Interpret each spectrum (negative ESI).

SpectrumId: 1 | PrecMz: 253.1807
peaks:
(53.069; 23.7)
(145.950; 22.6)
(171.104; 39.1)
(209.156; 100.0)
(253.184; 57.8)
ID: C15H25O3-; most likely C15H26O3 as [M-H]-. No structure assigned. The spectrum may be mixed. RT = 83 s Collision energy 30.
Possible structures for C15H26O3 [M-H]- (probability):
- Gloeosteretriol, CC1C(O)CC2(O)CC3(O)CC(C)(C)CC3C12C 0.18
- none of these 0.82
Fragment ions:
- 209.156: C13H21O2- (loss of C2H4O)

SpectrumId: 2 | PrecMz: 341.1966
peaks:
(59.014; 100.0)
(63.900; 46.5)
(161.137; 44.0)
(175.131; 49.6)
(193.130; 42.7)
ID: Tentative composition C18H29O6-. Much of the strong signal is not assigned to this ion. The spectrum may be mixed. RT = 83 s Collision energy 30.

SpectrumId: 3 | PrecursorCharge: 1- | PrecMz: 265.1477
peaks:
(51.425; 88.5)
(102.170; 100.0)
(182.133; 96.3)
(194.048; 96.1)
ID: The ion is C12H25O4S-. This scan alone may not settle the call. Much of the strong signal is not assigned to this ion. RT = 84 s Collision energy 30.

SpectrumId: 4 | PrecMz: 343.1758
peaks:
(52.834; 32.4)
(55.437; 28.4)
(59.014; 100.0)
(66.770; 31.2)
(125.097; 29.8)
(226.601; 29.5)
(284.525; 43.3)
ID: The ion is C17H27O7-. This scan alone may not settle the call. Much of the strong signal is not assigned to this ion. The spectrum may be mixed. RT = 84 s Collision energy 30.

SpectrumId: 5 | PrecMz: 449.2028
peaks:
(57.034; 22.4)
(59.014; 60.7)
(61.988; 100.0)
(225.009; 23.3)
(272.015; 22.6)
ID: The ion is C20H33O11-. This ion alone may not settle the call. Much of the strong signal is not assigned to this ion. The spectrum may be mixed. RT = 84 s Collision energy 30.

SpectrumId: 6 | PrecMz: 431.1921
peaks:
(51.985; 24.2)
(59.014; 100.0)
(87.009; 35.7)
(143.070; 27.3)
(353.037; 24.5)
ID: Tentative composition C20H31O10-. The spectrum may be mixed. RT = 84 s Collision energy 30.
Fragment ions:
- 59.014: C2H3O2-
- 87.009: C3H3O3-

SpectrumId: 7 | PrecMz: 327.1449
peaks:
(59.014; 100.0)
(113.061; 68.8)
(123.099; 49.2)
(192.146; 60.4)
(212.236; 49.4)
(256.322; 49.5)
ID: Tentative composition C16H23O7-. This scan alone may not settle the call. The spectrum may be mixed. RT = 85 s Collision energy 30.

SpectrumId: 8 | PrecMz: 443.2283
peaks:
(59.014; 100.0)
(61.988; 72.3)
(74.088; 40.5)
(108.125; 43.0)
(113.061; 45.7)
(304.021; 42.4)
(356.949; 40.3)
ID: Tentative composition C22H35O9-. This ion alone may not settle the call. Much of the strong signal is not assigned to this ion. The spectrum may be mixed. RT = 85 s Collision energy 30.

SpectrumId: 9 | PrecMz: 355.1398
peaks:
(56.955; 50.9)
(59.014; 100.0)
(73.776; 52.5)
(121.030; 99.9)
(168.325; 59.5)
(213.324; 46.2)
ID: Tentative composition C17H23O8-. Much of the strong signal is not assigned to this ion. The spectrum may be mixed. RT = 85 s Collision energy 30.

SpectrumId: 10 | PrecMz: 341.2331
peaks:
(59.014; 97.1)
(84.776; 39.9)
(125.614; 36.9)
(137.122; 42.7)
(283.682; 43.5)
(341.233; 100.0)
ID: Tentative composition C19H33O5-. This scan alone may not settle the call. The spectrum may be mixed. RT = 85 s Collision energy 30.

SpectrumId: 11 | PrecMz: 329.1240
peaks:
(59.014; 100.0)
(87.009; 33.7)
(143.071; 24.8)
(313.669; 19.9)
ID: The ion is C15H21O8-. This scan alone may not settle the call. The spectrum may be mixed. RT = 85 s Collision energy 30.
Fragment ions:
- 59.014: C2H3O2-
- 87.009: C3H3O3-
- 143.071: C7H11O3- (loss of C8H10O5)

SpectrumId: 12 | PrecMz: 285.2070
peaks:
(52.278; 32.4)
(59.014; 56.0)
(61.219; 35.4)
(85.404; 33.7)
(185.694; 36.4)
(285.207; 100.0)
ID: The ion is C16H29O4-. This scan alone may not settle the call. The spectrum may be mixed. RT = 85 s Collision energy 30.

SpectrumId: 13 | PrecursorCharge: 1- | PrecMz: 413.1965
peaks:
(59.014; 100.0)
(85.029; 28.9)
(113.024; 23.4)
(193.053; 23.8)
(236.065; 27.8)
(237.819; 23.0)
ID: Tentative composition C24H29O6-. The spectrum may be mixed. RT = 85 s Collision energy 30.
Fragment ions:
- 59.014: C2H3O2-
- 85.029: C4H5O2-
- 113.024: C5H5O3-

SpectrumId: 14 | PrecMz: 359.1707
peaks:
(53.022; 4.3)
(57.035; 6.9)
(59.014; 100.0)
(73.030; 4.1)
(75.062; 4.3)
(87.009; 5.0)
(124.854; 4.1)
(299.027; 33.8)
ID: Tentative composition C17H27O8-. This scan alone may not settle the call. The spectrum may be mixed. RT = 86 s Collision energy 30.
Fragment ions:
- 57.035: C3H5O-
- 59.014: C2H3O2-
- 73.030: C3H5O2-
- 87.009: C3H3O3-

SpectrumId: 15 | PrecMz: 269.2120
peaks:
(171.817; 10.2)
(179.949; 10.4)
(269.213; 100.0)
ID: Tentative composition C16H29O3-. This scan alone may not settle the call. The spectrum may be mixed. RT = 86 s Collision energy 30.

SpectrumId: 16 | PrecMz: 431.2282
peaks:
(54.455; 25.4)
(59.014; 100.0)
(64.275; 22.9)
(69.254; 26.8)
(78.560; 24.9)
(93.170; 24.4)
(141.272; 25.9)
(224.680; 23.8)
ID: The ion is C21H35O9-. This scan alone may not settle the call. Much of the strong signal is not assigned to this ion. The spectrum may be mixed. RT = 86 s Collision energy 30.

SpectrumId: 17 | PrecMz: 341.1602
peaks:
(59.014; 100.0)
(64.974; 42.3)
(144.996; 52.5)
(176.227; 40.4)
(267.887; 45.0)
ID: Tentative composition C17H25O7-. The spectrum may be mixed. RT = 86 s Collision energy 30.

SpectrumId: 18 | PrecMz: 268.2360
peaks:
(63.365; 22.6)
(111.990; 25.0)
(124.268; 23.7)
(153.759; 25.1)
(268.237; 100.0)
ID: Tentative composition C17H31O2-. The selected precursor is its M+1 isotope peak. RT = 86 s Collision energy 30.

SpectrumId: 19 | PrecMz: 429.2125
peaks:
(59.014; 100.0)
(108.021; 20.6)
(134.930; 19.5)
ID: Tentative composition C21H33O9-. This scan alone may not settle the call. The spectrum may be mixed. RT = 86 s Collision energy 30.
Fragment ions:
- 59.014: C2H3O2-
- 108.021: C6H4O2-•

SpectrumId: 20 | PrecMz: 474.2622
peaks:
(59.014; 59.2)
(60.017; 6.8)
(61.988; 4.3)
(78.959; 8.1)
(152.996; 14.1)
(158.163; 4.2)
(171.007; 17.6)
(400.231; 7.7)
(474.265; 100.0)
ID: Tentative composition C23H41NO7P-. The spectrum may be mixed. RT = 87 s Collision energy 30.
Possible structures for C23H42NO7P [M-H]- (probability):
- GP-NAE 18:3, CCC=CCC=CCC=CCCCCCCCC(=O)NCCOP(=O)(O)OCC(O)CO 0.49
- none of these 0.51
Fragment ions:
- 59.014: C2H3O2-
- 78.959: O3P-
- 152.996: C3H6O5P-
- 171.007: C3H8O6P-
- 474.265: C23H41NO7P- precursor

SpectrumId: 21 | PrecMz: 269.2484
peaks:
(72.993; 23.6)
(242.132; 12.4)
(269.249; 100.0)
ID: Tentative composition C17H33O2-. This scan alone may not settle the call. The spectrum may be mixed. RT = 87 s Collision energy 30.

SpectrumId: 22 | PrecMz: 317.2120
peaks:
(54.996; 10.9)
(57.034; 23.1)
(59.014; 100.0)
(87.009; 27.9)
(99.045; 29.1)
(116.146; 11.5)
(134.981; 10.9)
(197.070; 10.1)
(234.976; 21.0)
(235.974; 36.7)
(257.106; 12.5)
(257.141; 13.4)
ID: Tentative composition C20H29O3-. This ion alone may not settle the call. The spectrum may be mixed. RT = 87 s Collision energy 30.
Fragment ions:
- 57.034: C3H5O-
- 59.014: C2H3O2-
- 87.009: C3H3O3-
- 99.045: C5H7O2-

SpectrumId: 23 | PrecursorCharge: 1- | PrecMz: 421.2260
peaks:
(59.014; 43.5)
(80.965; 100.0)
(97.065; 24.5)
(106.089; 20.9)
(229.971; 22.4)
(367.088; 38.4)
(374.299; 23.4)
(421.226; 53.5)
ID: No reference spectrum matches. No formula scored well. The spectrum may be mixed. RT = 87 s Collision energy 30.

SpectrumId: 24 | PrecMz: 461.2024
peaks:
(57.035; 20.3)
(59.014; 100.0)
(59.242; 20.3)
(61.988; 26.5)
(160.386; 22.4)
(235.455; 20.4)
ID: Tentative composition C21H33O11-. This scan alone may not settle the call. The spectrum may be mixed. RT = 88 s Collision energy 30.
Fragment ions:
- 57.035: C3H5O-
- 59.014: C2H3O2-

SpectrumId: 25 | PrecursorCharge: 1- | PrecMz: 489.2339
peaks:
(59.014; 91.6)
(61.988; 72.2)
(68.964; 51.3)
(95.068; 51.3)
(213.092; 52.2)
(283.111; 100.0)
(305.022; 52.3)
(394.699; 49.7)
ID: Tentative composition C23H37O11-. This ion alone may not settle the call. Much of the strong signal is not assigned to this ion. RT = 88 s Collision energy 30.

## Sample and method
Organism or sample type: Caenorhabditis elegans
Instrument: Thermo Orbitrap ID-X Tribrid
Method: negative mode lipidomics, C18
Time: day 1 adult
Medium: NGM plates with OP50, 51 mM NaCl
Material: whole worms (day 1 adults)
Genotype: wild type
This injection: sample source: C.Elegans tissue
Project: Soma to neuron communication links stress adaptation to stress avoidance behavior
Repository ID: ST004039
